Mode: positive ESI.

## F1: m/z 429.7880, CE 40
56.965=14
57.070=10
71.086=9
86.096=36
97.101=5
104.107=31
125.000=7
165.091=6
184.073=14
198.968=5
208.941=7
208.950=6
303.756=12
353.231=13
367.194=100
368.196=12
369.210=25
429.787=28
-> Likely multiply charged ion. Another ion of the same compound would help confirm this. The spectrum may be mixed. RT = 764 s

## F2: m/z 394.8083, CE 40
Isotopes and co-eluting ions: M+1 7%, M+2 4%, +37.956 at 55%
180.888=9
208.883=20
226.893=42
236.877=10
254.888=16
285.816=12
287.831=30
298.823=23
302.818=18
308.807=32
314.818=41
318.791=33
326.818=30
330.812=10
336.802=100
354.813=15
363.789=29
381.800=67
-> Likely inorganic or metal-containing ion. RT = 766 s

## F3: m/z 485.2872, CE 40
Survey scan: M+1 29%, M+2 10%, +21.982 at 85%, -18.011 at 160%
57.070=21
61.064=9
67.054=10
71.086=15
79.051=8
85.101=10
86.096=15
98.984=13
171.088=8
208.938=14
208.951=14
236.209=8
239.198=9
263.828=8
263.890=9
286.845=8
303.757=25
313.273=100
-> Small ions: 86.096 C5H12N+, 85.101 C6H13+, 71.086 C5H11+, 67.054 C5H7+, 57.070 C4H9+. Possible markers: 86.096 (leucine or isoleucine immonium). Formula: undetermined. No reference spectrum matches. RT = 761 s

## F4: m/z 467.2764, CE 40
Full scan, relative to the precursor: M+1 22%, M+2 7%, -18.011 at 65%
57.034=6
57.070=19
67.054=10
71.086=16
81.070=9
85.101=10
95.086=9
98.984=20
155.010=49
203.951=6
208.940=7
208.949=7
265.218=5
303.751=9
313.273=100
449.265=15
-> Main product ions: 313.273 C19H37O3+, 155.010 C3H8O5P+. Tentative composition C22H44O8P+. RT = 760 s

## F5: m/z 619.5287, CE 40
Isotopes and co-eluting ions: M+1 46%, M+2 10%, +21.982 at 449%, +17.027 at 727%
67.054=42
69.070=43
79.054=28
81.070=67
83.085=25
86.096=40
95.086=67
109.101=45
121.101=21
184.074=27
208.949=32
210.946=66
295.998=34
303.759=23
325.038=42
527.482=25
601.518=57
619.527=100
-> Mass differences fit H2O to 601.518. Small ions: 109.101 C8H13+, 95.086 C7H11+, 86.096 C5H12N+, 83.085 C6H11+, 81.070 C6H9+, 79.054 C6H7+, 69.070 C5H9+, 67.054 C5H7+. Formula: undetermined. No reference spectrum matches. RT = 758 s

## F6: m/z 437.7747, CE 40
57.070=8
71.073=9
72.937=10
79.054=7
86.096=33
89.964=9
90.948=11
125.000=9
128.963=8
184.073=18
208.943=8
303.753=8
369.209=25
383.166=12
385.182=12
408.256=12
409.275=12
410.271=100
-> Likely multiply charged ion. Another ion of the same compound would help confirm this. The spectrum may be mixed. RT = 769 s

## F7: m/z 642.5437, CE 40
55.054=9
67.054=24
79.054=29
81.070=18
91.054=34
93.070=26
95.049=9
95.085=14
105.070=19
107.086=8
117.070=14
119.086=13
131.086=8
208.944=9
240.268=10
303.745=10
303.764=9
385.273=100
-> Main product ions: 385.273 C25H37O3+, 105.070 C8H9+, 93.070 C7H9+, 91.054 C7H7+, 79.054 C6H7+, 67.054 C5H7+. Tentative composition C41H72NO4+. The spectrum may be mixed. RT = 761 s

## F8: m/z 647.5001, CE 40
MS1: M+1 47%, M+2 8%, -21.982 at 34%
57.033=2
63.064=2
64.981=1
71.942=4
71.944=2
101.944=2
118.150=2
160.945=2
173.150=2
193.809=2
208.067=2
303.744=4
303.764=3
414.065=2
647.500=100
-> Composition C41H68NaO4+; not identified further. Another ion of the same compound would help confirm this. RT = 761 s

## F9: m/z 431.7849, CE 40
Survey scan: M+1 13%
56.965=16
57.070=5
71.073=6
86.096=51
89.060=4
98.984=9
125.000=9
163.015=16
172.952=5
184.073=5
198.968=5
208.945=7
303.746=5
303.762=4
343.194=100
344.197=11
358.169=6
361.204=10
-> Likely multiply charged ion. Another ion of the same compound would help confirm this. RT = 761 s

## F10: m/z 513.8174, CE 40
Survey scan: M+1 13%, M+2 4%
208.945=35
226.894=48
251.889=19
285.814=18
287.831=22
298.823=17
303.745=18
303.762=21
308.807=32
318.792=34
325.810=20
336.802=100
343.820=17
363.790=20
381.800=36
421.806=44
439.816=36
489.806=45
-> Likely inorganic or metal-containing ion. RT = 778 s

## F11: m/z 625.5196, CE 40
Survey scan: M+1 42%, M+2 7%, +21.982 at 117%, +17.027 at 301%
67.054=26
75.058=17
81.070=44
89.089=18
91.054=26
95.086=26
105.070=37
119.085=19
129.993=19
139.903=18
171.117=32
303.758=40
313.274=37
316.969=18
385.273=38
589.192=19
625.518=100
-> Tentative composition C41H69O4+. This scan alone may not settle the call. RT = 768 s

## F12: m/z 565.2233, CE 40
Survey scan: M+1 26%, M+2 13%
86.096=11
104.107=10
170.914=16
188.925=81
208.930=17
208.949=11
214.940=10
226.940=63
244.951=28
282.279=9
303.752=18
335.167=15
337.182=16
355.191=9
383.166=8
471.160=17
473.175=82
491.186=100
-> Small ions: 104.107 C5H14NO+, 86.096 C5H12N+. Formula: undetermined. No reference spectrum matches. RT = 772 s

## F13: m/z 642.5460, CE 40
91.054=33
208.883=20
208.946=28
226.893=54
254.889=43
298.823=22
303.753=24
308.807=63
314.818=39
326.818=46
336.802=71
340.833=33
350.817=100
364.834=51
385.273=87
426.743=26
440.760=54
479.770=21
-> Composition C41H72NO4+; not identified further. This scan alone may not settle the call. Some main peaks are unassigned, so the spectrum may be mixed. The spectrum may be mixed. RT = 769 s

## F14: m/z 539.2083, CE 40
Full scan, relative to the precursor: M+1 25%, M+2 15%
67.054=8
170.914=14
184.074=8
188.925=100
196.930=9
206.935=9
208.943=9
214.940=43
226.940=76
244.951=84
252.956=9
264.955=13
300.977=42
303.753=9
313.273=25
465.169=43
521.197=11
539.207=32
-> Mass differences fit H2O to 521.197. Small ions: 67.054 C5H7+. Formula: undetermined. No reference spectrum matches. RT = 772 s

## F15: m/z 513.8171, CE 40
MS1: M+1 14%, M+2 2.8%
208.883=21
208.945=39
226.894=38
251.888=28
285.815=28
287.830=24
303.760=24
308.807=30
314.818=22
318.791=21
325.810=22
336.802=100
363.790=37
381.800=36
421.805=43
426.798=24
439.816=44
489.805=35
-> Likely inorganic or metal-containing ion. RT = 785 s

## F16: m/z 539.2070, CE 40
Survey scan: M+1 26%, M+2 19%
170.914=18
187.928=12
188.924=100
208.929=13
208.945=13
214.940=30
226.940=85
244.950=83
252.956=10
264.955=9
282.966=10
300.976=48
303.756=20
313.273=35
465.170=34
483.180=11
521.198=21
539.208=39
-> Mass differences fit H2O to 521.198. Formula: undetermined. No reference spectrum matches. RT = 764 s

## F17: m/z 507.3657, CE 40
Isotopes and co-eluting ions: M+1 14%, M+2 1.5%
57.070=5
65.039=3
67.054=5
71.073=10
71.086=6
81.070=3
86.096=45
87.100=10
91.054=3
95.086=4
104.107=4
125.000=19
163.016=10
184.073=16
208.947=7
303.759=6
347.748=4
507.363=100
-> Tentative composition C26H53NO6P+. What was isolated is the M+1 isotope of that ion. RT = 773 s

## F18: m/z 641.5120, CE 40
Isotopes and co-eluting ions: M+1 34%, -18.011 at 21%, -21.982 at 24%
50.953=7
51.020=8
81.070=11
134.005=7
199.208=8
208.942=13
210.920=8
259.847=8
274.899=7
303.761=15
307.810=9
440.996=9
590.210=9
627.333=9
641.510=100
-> Composition C39H70NaO5+; not identified further. Another ion of the same compound would help confirm this. RT = 767 s

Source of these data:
Species: Homo sapiens
Instrument: Thermo Q Exactive HF-X Orbitrap
Sample: method: reversed phase C18, positive mode; treatment: beta-glucan; material: monocytes (cultured cells); sample source: Cultured cells; chromatography: Reversed phase; ACQUITY UPLC BEH C18 (100 x 2.1mm,1.7um)
Dataset: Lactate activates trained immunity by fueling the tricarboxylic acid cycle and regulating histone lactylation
